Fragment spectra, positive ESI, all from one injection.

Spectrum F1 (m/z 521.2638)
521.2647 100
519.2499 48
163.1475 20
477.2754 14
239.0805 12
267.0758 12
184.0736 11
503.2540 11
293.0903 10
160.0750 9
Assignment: Losses from the precursor: H2O to 503.2540. Formula candidates: C30H37N2O6+, score 0.85. If right, neutral C30H36N2O6, [M+H]+. Assuming C30H37N2O6+: fragments: 503.2540 C30H35N2O5+, 477.2754 C29H37N2O4+, 293.0903 C17H13N2O3+, 267.0758 C15H11N2O3+, 239.0805 C14H11N2O2+, 163.1475 C12H19+. It comes off at 533 s.

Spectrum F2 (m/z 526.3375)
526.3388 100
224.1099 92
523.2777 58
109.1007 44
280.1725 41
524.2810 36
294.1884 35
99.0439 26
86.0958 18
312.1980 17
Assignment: Low-mass fragments fit 109.1007 C8H13+, 99.0439 C5H7O2+, 86.0958 C5H12N+. It comes off at 580 s.

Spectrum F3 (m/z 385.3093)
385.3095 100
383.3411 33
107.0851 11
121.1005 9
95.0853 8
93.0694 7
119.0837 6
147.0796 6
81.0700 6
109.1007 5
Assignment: Fragments: 121.1005 C9H13+, 107.0851 C8H11+, 95.0853 C7H11+. Ion formula probably C26H41O2+. It comes off at 633 s.

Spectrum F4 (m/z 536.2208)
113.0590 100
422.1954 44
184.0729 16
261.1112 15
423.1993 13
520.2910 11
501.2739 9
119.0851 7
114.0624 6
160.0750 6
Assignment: Low-mass fragments fit 119.0851 C9H11+. It comes off at 587 s.

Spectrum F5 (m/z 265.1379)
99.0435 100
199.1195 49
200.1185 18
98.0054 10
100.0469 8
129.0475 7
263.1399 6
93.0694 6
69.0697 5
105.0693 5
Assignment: Low-mass fragments fit 93.0694 C7H9+, 69.0697 C5H9+. Formula candidates: C10H21N2O6+, score 0.08. It comes off at 606 s.

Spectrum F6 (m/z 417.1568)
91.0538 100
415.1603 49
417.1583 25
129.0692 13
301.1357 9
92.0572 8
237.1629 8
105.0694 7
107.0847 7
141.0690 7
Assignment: Low-mass fragments fit 141.0690 C11H9+, 129.0692 C10H9+, 107.0847 C8H11+, 105.0694 C8H9+, 91.0538 C7H7+. It comes off at 688 s.

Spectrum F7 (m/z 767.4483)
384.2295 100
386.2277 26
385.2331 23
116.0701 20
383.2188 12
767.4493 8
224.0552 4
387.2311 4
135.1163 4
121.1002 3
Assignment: Ion formula probably C46H64NaO8+. This ion alone may not settle the call. It comes off at 693 s.

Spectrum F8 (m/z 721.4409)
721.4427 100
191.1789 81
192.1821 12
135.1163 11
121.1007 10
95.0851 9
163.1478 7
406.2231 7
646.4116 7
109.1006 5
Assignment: Low-mass fragments fit 163.1478 C12H19+, 135.1163 C10H15+, 121.1007 C9H13+, 109.1006 C8H13+, 95.0851 C7H11+. It comes off at 585 s.

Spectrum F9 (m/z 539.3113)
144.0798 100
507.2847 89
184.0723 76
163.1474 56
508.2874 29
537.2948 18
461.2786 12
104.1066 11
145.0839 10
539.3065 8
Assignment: Losses from the precursor: CH4O to 507.2847. Low-mass fragments fit 163.1474 C12H19+, 144.0798 C10H10N+, 104.1066 C5H14NO+. It comes off at 554 s.

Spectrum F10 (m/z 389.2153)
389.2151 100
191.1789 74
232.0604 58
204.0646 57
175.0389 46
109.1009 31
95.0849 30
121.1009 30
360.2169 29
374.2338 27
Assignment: Low-mass fragments fit 121.1009 C9H13+, 109.1009 C8H13+, 95.0849 C7H11+. It comes off at 598 s.

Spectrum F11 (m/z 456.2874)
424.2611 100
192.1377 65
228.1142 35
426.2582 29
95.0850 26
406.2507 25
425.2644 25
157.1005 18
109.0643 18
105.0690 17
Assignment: Losses from the precursor: CH4O to 424.2611. Low-mass fragments fit 157.1005 C12H13+, 105.0690 C8H9+, 95.0850 C7H11+. Formula candidates: C31H38NO2+, score 0.45; C24H43NO5P+, score 0.25; C23H42N3O4S+, score 0.14. It comes off at 640 s.

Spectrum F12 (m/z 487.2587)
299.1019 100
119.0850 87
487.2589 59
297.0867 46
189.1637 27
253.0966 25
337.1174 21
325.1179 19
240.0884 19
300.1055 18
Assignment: Low-mass fragments fit 119.0850 C9H11+. Formula candidates: C30H35N2O4+, score 0.48. It comes off at 554 s.

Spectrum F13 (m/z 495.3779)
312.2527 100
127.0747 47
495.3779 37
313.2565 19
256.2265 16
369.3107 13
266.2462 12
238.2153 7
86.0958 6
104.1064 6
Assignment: Formula candidates: C28H51N2O5+, score 0.86. Assuming C28H51N2O5+: fragment formulas: 312.2527 C18H34NO3+, 256.2265 C15H30NO2+, 127.0747 C7H11O2+. It comes off at 684 s.

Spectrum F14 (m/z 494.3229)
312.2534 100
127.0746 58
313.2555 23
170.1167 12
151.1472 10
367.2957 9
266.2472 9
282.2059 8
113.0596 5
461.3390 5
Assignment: Low-mass fragments fit 151.1472 C11H19+, 113.0596 C6H9O2+. It comes off at 706 s.

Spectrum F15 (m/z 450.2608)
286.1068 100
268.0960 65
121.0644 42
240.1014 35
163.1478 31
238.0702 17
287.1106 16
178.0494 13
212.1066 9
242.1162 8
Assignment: Low-mass fragments fit 163.1478 C12H19+, 121.0644 C8H9O+. Formula candidates: C28H36NO4+, score 0.49. It comes off at 555 s.

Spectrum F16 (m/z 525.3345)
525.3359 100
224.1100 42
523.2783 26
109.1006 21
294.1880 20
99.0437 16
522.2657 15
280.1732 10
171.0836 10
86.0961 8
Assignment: Low-mass fragments fit 109.1006 C8H13+, 99.0437 C5H7O2+, 86.0961 C5H12N+. It comes off at 581 s.

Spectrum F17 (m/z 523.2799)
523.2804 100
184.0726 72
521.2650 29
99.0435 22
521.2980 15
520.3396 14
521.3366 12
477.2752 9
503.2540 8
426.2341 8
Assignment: Losses from the precursor: CH2O2 to 477.2752. It comes off at 553 s.

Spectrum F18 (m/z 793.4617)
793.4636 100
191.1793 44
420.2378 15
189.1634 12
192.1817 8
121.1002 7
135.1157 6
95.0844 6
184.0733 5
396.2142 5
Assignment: Low-mass fragments fit 135.1157 C10H15+, 121.1002 C9H13+, 95.0844 C7H11+. It comes off at 589 s.

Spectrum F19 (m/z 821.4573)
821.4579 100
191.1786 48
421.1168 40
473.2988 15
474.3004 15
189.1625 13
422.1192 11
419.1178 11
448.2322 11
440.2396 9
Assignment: Unknown. It comes off at 701 s.

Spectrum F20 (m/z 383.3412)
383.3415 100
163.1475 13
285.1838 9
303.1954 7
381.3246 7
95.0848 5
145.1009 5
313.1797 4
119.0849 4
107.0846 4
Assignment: Main product ions: 163.1475 C12H19+, 145.1009 C11H13+, 95.0848 C7H11+. Ion formula probably C26H43N2+. It comes off at 599 s.

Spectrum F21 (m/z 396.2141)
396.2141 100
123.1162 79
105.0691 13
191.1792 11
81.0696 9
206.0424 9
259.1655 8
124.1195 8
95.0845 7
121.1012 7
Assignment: Peaks explained: 191.1792 C14H23+, 123.1162 C9H15+, 105.0691 C8H9+. Ion formula probably C22H31NNaO4+. It comes off at 591 s.

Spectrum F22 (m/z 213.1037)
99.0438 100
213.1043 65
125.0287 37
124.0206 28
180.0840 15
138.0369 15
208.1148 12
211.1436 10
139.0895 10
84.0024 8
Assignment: No annotation. It comes off at 704 s.

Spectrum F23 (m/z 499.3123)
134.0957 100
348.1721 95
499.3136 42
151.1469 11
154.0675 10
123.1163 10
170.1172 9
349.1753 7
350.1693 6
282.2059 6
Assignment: Low-mass fragments fit 170.1172 C9H16NO2+, 151.1469 C11H19+, 134.0957 C9H12N+, 123.1163 C9H15+. It comes off at 699 s.

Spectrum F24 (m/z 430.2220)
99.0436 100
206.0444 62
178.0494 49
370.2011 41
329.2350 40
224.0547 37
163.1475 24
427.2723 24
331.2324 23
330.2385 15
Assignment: Losses from the precursor: C2H4O2 to 370.2011. Peaks explained: 370.2011 C22H28NO4+, 206.0444 C10H8NO4+, 178.0494 C9H8NO3+, 99.0436 C5H7O2+. C24H32NO6+; most likely C24H31NO6 as [M+H]+. No structure assigned. It comes off at 540 s.

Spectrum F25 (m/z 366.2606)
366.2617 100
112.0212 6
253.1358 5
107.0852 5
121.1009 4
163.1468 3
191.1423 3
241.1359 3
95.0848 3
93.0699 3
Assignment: C19H37NNaO4+; most likely C19H37NO4 as [M+Na]+. No structure assigned. Likely class: Carboxylic acids and derivatives. This ion alone may not settle the call. It comes off at 693 s.

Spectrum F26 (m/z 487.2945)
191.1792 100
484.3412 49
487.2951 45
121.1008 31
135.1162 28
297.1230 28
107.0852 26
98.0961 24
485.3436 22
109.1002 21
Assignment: Low-mass fragments fit 135.1162 C10H15+, 121.1008 C9H13+, 109.1002 C8H13+, 107.0852 C8H11+, 98.0961 C6H12N+. It comes off at 678 s.

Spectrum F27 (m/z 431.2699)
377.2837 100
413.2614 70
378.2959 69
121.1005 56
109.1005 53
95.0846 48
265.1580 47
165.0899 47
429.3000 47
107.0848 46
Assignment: Low-mass fragments fit 121.1005 C9H13+, 109.1005 C8H13+, 107.0848 C8H11+, 95.0846 C7H11+. It comes off at 637 s.

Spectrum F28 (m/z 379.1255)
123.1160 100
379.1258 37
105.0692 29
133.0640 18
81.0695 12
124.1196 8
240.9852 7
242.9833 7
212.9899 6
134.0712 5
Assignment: Low-mass fragments fit 123.1160 C9H15+, 105.0692 C8H9+, 81.0695 C6H9+. It comes off at 699 s.

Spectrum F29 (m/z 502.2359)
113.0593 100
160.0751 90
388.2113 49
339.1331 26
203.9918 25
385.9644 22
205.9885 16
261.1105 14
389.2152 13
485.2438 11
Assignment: Low-mass fragments fit 113.0593 C6H9O2+. It comes off at 589 s.

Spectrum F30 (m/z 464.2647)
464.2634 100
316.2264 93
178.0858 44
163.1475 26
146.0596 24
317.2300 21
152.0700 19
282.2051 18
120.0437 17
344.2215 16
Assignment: Ion formula probably C25H38NO7+. It comes off at 531 s.

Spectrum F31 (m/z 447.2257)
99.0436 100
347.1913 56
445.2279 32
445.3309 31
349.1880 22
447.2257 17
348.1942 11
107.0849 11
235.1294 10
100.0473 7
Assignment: Low-mass fragments fit 107.0849 C8H11+. It comes off at 527 s.

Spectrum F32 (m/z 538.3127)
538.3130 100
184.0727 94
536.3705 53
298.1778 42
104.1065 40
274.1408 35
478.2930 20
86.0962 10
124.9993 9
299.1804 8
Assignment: Losses from the precursor: C2H4O2 to 478.2930. Low-mass fragments fit 104.1065 C5H14NO+, 86.0962 C5H12N+. It comes off at 684 s.

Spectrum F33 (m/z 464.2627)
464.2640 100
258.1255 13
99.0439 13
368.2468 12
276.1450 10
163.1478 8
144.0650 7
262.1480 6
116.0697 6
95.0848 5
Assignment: Low-mass fragments fit 163.1478 C12H19+, 144.0650 C6H10NO3+, 116.0697 C5H10NO2+, 99.0439 C5H7O2+, 95.0848 C7H11+. It comes off at 607 s.

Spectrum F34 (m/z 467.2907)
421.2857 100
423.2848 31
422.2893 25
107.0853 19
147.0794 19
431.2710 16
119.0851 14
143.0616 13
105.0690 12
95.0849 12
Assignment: Losses from the precursor: CH2O2 to 421.2857. Low-mass fragments fit 119.0851 C9H11+, 107.0853 C8H11+, 105.0690 C8H9+, 95.0849 C7H11+. It comes off at 638 s.

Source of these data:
Source: Dendrilla (sponge)
Study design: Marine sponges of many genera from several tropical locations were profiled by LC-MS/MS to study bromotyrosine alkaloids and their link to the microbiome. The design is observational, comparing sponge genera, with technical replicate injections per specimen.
Material: frozen sponge tissue
Extract: dichloromethane-methanol (1:1)
Setting: Solomon Islands
Method: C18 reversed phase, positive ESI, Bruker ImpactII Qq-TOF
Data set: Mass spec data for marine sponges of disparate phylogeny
